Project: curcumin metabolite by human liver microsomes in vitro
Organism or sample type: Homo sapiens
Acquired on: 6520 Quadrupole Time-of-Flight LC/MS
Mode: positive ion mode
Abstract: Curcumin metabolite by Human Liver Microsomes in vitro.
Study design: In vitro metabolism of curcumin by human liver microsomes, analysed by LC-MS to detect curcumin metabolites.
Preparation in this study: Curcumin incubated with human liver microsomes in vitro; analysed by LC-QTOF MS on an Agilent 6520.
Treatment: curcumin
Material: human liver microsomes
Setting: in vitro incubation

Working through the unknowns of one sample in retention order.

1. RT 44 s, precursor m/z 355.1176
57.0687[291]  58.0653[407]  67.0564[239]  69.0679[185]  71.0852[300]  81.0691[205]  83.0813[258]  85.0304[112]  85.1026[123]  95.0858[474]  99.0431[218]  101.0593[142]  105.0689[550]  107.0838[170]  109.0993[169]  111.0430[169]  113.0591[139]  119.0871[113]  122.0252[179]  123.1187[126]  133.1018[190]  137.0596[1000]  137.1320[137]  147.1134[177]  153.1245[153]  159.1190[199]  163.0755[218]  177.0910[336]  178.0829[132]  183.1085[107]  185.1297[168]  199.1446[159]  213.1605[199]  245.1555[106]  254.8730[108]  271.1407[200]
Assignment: Tentative composition C20H19O6+.

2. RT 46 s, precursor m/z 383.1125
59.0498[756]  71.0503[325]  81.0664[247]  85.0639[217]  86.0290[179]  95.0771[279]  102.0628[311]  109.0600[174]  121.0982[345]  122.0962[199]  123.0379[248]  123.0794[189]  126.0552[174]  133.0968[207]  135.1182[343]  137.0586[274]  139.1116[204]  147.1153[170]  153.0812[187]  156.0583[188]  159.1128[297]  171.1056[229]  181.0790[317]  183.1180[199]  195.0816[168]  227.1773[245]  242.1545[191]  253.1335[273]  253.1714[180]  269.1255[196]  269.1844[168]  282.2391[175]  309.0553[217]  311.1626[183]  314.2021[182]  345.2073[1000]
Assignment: Low-mass fragments fit 139.1116 C9H15O+, 133.0968 C5H13N2O2+, 126.0552 C6H8NO2+, 122.0962 C8H12N+, 59.0498 C3H7O+. No formula scored well. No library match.

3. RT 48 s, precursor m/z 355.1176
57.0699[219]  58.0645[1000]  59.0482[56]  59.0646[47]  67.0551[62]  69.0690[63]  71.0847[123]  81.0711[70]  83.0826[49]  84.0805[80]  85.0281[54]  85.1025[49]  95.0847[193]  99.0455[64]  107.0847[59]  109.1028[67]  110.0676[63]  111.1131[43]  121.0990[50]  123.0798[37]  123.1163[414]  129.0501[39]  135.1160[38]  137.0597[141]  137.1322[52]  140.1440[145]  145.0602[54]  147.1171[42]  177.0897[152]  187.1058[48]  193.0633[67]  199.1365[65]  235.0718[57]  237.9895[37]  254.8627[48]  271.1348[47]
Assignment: Tentative composition C20H19O6+. A better scan would help confirm this.
